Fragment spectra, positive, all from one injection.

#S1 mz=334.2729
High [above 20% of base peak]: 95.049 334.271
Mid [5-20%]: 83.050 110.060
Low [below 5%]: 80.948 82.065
Ranked ion formulas (unconfirmed): C21H36NO2+, score 0.43. Small ions: 110.060 C6H8NO+, 95.049 C6H7O+, 83.050 C5H7O+. Retention time: 5.5 min.

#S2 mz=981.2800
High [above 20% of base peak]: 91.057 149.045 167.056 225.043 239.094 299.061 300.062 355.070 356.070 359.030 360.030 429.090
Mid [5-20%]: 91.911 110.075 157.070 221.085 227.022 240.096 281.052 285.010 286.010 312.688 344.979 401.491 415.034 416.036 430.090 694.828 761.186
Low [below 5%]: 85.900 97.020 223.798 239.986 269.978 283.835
Likely siloxane background ion. Confidence 0.95. Retention time: 7.6 min.

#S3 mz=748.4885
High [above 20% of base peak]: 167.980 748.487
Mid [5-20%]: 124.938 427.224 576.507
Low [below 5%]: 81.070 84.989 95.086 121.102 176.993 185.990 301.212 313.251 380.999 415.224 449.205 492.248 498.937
Small ions: 121.102 C9H13+, 95.086 C7H11+, 81.070 C6H9+. Retention time: 5.6 min.

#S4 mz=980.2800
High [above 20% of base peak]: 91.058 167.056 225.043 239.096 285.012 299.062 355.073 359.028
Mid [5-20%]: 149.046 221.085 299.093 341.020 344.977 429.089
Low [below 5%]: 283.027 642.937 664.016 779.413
Likely siloxane background ion. Confidence 0.95. Retention time: 7.4 min.

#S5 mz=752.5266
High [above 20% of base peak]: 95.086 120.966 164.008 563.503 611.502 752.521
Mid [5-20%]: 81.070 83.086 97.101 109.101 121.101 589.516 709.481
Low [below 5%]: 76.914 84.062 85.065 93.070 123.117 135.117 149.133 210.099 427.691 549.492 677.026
Small ions: 121.101 C9H13+, 109.101 C8H13+, 97.101 C7H13+, 95.086 C7H11+, 83.086 C6H11+, 81.070 C6H9+. Retention time: 5.6 min.

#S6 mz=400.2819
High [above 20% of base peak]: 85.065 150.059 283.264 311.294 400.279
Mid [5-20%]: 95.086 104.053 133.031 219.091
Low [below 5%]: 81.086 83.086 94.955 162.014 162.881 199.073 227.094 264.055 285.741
Small ions: 95.086 C7H11+, 85.065 C5H9O+, 83.086 C6H11+. Retention time: 5.6 min.

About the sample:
Listed for the study as a whole: Pseudomonas, Bacillus
MS platform: Q Exactive
Time: 96 hours
Medium: LB
Data set: Pseud Bac timecourse
MassIVE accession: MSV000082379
